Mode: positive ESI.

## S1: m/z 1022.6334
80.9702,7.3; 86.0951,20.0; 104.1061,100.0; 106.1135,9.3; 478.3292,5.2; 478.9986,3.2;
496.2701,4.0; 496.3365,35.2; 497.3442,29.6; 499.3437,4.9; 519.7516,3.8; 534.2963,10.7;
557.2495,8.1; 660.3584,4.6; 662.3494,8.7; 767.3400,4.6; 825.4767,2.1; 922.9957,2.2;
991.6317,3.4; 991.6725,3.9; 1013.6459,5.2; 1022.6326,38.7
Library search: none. No confident formula. Low-mass fragments fit 104.1061 C5H14NO+, 86.0951 C5H12N+. Possible markers: 104.1061 (choline), 86.0951 (leucine or isoleucine immonium).

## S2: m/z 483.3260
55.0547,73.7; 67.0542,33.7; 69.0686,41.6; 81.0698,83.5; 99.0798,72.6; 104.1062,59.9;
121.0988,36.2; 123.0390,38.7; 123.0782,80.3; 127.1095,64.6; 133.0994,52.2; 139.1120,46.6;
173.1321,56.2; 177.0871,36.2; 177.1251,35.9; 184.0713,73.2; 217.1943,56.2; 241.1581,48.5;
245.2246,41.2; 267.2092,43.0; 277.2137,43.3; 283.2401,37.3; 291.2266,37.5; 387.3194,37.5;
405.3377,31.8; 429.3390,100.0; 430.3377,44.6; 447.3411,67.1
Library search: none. No confident formula. Low-mass fragments fit 173.1321 C13H17+, 104.1062 C5H14NO+, 81.0698 C6H9+, 69.0686 C5H9+, 67.0542 C5H7+, 55.0547 C4H7+. Possible markers: 104.1062 (choline).

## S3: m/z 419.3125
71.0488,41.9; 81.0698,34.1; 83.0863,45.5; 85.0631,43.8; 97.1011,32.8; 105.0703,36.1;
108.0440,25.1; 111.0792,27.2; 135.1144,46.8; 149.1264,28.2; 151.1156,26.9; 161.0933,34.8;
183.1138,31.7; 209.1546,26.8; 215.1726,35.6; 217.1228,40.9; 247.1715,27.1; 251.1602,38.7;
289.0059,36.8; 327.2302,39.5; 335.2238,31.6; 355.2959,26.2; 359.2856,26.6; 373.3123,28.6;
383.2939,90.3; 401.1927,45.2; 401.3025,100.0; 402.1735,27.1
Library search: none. Tentative formulas, best first: C24H44NaO4+ 0.10. Precursor loses H2O to 401.3025, CH2O2 + H2O to 355.2959. Low-mass fragments fit 105.0703 C8H9+, 97.1011 C7H13+, 83.0863 C6H11+, 81.0698 C6H9+.

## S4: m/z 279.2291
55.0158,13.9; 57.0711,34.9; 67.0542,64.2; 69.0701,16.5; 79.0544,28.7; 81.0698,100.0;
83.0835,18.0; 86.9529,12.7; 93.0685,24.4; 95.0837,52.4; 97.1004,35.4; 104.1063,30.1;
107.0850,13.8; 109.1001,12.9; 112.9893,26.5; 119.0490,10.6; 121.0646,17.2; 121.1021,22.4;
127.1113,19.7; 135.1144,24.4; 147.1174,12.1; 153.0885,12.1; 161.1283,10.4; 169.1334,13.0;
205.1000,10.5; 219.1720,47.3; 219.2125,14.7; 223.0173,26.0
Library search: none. No confident formula. Low-mass fragments fit 104.1063 C5H14NO+, 97.1004 C7H13+, 79.0544 C6H7+, 69.0701 C5H9+, 67.0542 C5H7+. Possible markers: 104.1063 (choline).

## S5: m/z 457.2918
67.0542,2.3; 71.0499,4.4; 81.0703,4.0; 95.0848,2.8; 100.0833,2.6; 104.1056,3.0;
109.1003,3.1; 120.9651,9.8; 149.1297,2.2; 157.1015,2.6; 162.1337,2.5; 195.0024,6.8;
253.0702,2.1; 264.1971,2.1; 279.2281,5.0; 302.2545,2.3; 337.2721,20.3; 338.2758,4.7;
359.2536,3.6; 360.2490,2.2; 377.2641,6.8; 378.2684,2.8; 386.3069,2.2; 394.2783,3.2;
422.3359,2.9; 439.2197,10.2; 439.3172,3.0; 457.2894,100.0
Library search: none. No confident formula. Low-mass fragments fit 157.1015 C12H13+, 81.0703 C6H9+, 71.0499 C4H7O+, 67.0542 C5H7+.

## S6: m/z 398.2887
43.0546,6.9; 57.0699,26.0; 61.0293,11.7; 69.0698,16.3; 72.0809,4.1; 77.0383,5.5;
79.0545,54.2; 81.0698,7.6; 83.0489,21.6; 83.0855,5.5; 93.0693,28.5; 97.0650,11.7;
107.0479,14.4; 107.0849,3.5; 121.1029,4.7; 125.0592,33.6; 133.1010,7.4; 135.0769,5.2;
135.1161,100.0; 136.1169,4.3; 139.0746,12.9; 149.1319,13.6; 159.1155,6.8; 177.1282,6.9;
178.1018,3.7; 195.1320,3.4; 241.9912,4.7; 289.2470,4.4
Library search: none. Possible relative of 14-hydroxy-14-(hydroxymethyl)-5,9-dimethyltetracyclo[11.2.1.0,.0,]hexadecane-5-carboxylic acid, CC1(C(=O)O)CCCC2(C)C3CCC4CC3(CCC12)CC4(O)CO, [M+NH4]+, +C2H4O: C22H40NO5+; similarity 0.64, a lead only. Tentative formulas, best first: C22H40NO5+ 0.52. Assuming C22H40NO5+: assigned ions: 177.1282 C12H17O+, 159.1155 C12H15+, 149.1319 C11H17+, 139.0746 C8H11O2+, 135.1161 C10H15+, 133.1010 C10H13+, 125.0592 C7H9O2+, 107.0479 C7H7O+, 97.0650 C6H9O+, 93.0693 C7H9+, 83.0855 C6H11+, 83.0489 C5H7O+, 81.0698 C6H9+, 79.0545 C6H7+, 77.0383 C6H5+, 69.0698 C5H9+, 61.0293 C2H5O2+, 57.0699 C4H9+, 43.0546 C3H7+.

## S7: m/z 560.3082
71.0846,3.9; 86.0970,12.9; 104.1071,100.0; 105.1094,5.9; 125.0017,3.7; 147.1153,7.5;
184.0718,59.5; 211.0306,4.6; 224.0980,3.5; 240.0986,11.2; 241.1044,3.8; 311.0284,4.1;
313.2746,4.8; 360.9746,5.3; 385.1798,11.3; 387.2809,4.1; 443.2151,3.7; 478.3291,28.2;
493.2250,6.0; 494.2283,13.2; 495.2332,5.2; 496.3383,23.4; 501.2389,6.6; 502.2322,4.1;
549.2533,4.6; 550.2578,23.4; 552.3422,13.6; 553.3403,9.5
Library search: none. No confident formula. Low-mass fragments fit 104.1071 C5H14NO+, 86.0970 C5H12N+. Possible markers: 104.1071 (choline).

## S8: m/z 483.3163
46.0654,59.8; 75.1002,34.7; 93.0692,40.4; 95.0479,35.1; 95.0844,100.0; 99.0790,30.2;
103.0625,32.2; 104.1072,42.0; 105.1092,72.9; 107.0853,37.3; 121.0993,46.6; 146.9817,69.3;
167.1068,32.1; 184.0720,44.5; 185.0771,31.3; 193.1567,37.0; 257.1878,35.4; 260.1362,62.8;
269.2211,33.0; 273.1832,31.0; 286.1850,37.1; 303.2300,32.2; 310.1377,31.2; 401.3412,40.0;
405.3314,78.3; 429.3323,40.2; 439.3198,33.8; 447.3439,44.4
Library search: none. No confident formula. Low-mass fragments fit 107.0853 C8H11+, 104.1072 C5H14NO+, 93.0692 C7H9+, 46.0654 C2H8N+. Possible markers: 104.1072 (choline).

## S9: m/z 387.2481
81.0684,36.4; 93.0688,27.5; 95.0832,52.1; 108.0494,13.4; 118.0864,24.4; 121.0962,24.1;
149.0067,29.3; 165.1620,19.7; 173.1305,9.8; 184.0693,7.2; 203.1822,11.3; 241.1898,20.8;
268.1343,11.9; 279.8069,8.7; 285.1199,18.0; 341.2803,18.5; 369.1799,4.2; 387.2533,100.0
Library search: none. No confident formula. Precursor loses C6H10O4 to 241.1898. Low-mass fragments fit 121.0962 C4H13N2O2+, 118.0864 C5H12NO2+.

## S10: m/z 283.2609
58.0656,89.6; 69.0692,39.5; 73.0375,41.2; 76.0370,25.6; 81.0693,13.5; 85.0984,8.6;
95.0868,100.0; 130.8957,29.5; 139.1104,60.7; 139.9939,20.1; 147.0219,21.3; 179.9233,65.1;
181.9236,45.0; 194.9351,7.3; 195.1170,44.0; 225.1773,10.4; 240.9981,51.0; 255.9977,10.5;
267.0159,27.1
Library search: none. No confident formula. Low-mass fragments fit 81.0693 C6H9+, 69.0692 C5H9+, 58.0656 C3H8N+.

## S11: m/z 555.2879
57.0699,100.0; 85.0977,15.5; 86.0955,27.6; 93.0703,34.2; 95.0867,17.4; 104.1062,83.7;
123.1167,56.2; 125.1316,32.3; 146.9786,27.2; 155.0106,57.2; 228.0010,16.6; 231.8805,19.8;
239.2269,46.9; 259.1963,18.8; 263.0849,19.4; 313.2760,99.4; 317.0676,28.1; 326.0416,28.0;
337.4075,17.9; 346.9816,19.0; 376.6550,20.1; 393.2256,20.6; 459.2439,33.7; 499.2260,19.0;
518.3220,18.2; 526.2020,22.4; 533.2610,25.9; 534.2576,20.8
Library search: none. No confident formula. Precursor loses C4H8 to 499.2260. Low-mass fragments fit 125.1316 C9H17+, 123.1167 C9H15+, 104.1062 C5H14NO+, 93.0703 C7H9+, 86.0955 C5H12N+, 57.0699 C4H9+. Possible markers: 104.1062 (choline), 86.0955 (leucine or isoleucine immonium).

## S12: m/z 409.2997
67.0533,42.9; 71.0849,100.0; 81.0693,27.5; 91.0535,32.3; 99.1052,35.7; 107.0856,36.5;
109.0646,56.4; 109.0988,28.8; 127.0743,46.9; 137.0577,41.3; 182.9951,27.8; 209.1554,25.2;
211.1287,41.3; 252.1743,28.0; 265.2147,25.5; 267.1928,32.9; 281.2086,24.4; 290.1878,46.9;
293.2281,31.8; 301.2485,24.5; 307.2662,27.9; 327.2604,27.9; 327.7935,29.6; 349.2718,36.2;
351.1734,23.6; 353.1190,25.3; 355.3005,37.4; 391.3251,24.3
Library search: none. No confident formula. Low-mass fragments fit 107.0856 C8H11+, 81.0693 C6H9+, 71.0849 C5H11+.

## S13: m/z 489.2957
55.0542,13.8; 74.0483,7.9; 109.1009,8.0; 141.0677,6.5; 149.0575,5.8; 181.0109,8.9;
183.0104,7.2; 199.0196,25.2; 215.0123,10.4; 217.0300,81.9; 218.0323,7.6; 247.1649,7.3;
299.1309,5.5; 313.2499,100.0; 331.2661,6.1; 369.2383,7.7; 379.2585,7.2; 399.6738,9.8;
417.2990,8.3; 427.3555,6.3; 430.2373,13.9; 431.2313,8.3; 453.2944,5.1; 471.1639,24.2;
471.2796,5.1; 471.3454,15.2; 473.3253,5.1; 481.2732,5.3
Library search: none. No confident formula. Low-mass fragments fit 109.1009 C8H13+, 55.0542 C4H7+.

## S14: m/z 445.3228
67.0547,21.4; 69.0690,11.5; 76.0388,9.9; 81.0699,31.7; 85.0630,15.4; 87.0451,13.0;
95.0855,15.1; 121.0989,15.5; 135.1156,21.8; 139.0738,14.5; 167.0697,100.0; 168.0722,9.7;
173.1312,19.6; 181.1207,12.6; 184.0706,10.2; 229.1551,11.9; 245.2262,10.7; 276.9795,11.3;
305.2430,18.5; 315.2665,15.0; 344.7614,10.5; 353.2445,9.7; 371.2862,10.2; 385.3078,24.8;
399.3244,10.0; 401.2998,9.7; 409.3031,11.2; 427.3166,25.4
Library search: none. No confident formula. Precursor loses 2 H2O to 409.3031. Low-mass fragments fit 95.0855 C7H11+, 87.0451 C4H7O2+, 81.0699 C6H9+, 76.0388 C2H6NO2+, 69.0690 C5H9+, 67.0547 C5H7+.

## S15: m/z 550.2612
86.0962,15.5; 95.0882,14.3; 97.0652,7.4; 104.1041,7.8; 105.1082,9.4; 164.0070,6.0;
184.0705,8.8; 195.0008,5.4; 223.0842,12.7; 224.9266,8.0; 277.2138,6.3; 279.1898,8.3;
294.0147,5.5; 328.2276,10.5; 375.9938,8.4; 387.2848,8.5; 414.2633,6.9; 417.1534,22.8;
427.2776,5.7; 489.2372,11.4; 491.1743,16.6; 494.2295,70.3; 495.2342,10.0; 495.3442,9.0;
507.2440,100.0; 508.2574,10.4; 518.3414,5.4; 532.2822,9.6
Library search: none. No confident formula. Low-mass fragments fit 97.0652 C6H9O+, 86.0962 C5H12N+.

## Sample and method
Organism: Homo sapiens
Mass spectrometer: 6545 Q-TOF LC/MS
Study: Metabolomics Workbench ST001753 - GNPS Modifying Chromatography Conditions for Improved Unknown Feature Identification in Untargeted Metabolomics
